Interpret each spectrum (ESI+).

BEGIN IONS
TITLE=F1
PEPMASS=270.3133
144.080 36
149.059 20
156.172 25
158.190 347 C10H24N+
159.183 41
186.830 21
192.965 25
216.018 8
270.315 999 C18H40N+ precursor
END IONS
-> Ion formula C18H40N+; adduct and structure open. This scan alone may not settle the call. (p = 0.97). Elutes at 346 s.

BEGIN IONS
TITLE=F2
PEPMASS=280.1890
119.084 51 C9H11+
124.087 23
137.092 23
147.081 37
150.087 40
152.055 20
152.101 43
154.090 24
167.001 21
178.129 39
195.084 36
196.088 24
210.145 33
224.126 999 C12H18NO3+ (C4H8 lost)
225.133 217
226.122 23
280.190 720 C16H26NO3+ precursor
END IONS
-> Ion formula probably C16H26NO3+. This scan alone may not settle the call. (p = 0.90). Elutes at 359 s.
Possible structures for C16H25NO3 [M+H]+ (probability): Axomadol, COc1cccc(C2(O)CC(O)CCC2CN(C)C)c1: 0.11 | something else: 0.89

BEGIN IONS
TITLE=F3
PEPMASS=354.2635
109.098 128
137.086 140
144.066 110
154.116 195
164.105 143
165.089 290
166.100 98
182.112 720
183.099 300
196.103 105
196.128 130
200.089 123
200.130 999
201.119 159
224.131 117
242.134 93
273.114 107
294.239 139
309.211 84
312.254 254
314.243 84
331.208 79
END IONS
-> Ion formula probably C20H36NO4+. Much of the strong signal is not assigned to this ion. Elutes at 367 s.

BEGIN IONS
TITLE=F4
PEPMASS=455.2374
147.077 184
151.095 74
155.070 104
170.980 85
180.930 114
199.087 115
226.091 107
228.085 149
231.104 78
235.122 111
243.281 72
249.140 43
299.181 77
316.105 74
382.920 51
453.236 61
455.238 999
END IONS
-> Tentative formulas, best first: C22H35N2O8+ 0.13. Elutes at 392 s.

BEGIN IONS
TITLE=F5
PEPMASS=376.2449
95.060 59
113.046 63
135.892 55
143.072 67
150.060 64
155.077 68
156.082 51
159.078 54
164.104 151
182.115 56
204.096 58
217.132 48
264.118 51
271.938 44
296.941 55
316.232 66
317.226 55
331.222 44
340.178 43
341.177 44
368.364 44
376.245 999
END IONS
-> Ion formula probably C20H35NNaO4+. This scan alone may not settle the call. Elutes at 414 s.

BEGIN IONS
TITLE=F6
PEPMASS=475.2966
149.128 101
152.108 134
154.074 116
186.036 150
211.133 107
219.078 78 C9H16O4P+
243.965 92
245.041 127
251.013 186
251.046 999 C12H12O4P+
253.021 130
257.232 101
307.111 593 C16H20O4P+
308.115 136
363.169 739 C20H28O4P+
399.195 98
417.153 105
419.241 191
456.280 81
475.301 72 C28H44O4P+ precursor
END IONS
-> [M+H]+ of C28H43O4P; best candidate, uncertain: bis(2,4-ditert-butylphenyl) hydrogen phosphate, CC(C)(C)c1ccc(OP(=O)(O)Oc2ccc(C(C)(C)C)cc2C(C)(C)C)c(C(C)(C)C)c1. Likely class: Organic phosphoric acids and derivatives. (p = 0.67). Elutes at 431 s.
Possible structures for C28H43O4P [M+H]+ (probability): bis(2,4-ditert-butylphenyl) hydrogen phosphate, CC(C)(C)c1ccc(OP(=O)(O)Oc2ccc(C(C)(C)C)cc2C(C)(C)C)c(C(C)(C)C)c1: 0.67 | something else: 0.33

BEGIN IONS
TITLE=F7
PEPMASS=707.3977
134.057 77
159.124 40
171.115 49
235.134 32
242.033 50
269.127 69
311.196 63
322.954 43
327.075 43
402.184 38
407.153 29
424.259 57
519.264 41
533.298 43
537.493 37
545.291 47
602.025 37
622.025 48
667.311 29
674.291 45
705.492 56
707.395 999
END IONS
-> Ion formula probably C36H60NaO12+. This ion alone may not settle the call. Elutes at 432 s.

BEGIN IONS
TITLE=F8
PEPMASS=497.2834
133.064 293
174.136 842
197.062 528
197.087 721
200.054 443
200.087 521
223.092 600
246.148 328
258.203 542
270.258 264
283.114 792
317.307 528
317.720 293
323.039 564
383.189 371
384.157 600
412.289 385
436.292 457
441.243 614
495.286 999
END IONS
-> Ion formula probably C28H42NaO6+. This ion alone may not settle the call. Elutes at 436 s.

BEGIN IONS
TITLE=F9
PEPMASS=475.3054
131.087 95
141.085 141
143.105 100 C8H15O2+
160.121 124
173.131 999 C13H17+
174.131 197
177.053 102 C10H9O3+
185.073 118
185.131 170 C14H17+
225.157 97
241.204 75
255.230 85 C16H31O2+
256.214 75
257.185 107
291.228 79
306.129 71
307.116 119 C16H19O6+
327.199 91
327.229 197 C22H31O2+
363.137 102
374.130 82
374.734 69
END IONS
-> Ion formula probably C28H43O6+. This scan alone may not settle the call. (p = 0.76). Elutes at 438 s.

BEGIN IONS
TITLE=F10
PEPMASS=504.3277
107.078 100
151.071 75
165.089 211 C8H14NaO2+
169.099 59
181.119 292 C9H18NaO2+
182.122 110
197.081 286 C10H13O4+
216.197 58 C12H26NO2+
231.096 81
234.099 69 C9H16NO6+
236.135 185
255.147 77
255.246 75
286.150 96
311.057 90
332.186 104 C17H27NNaO4+
357.072 63
365.182 62
390.191 129 C19H29NNaO6+
392.204 422 C19H31NNaO6+
450.269 88
504.326 999 C27H47NNaO6+ precursor
END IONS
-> C27H47NNaO6+; most likely C27H47NO6 as [M+Na]+. No structure assigned. This scan alone may not settle the call. (p = 0.86). Elutes at 453 s.

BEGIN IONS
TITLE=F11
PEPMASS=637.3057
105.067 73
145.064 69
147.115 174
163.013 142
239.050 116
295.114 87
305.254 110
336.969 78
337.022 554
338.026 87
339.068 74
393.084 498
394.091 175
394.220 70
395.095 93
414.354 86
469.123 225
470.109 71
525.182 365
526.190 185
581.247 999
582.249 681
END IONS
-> Mass differences fit C4H8 to 581.247. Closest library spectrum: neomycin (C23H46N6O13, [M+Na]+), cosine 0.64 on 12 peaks; too weak to name it. Elutes at 456 s.

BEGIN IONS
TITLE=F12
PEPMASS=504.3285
162.127 87 C11H16N+
163.108 152
181.122 109 C11H17O2+
190.123 165 C12H16NO+
191.102 82
191.126 66
206.116 72 C10H17NNaO2+
208.130 282 C10H19NNaO2+
216.099 72 C11H15NNaO2+
218.126 66
236.124 415 C11H19NNaO3+
237.131 114
237.256 71 C17H33+
249.109 75 C12H18NaO4+
254.138 281 C13H20NO4+
305.172 108
332.183 217 C17H27NNaO4+
388.240 165
392.199 155
444.306 712 C25H43NNaO4+ (C2H4O2 lost)
445.318 187
504.327 999 C27H47NNaO6+ precursor
END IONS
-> Ion formula probably C27H47NNaO6+. (p = 0.61). Elutes at 458 s.

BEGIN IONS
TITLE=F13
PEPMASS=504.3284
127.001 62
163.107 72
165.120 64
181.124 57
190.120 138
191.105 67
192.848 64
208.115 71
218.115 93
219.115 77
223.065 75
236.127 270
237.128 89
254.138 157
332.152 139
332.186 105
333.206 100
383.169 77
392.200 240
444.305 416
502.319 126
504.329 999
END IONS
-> Ion formula C27H47NNaO6+; adduct and structure open. This scan alone may not settle the call. Elutes at 459 s.

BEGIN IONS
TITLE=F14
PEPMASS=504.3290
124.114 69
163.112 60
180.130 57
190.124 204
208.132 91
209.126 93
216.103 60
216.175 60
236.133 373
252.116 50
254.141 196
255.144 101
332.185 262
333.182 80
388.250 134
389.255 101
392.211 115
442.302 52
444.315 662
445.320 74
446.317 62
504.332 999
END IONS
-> Ion formula probably C27H47NNaO6+. Elutes at 460 s.

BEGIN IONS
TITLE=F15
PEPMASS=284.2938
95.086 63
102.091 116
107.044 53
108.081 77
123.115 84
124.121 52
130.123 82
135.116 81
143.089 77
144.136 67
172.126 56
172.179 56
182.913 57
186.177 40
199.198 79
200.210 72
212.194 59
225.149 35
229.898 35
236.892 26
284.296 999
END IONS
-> Ion formula probably C18H38NO+. Elutes at 470 s.

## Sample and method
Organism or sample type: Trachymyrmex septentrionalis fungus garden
MS platform: maXis
Material: fungus garden
Method: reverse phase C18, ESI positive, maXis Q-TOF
Extract: dichloromethane-methanol 2:1
Latitude and longitude as deposited: 34.92 N, 79.35 W
Title: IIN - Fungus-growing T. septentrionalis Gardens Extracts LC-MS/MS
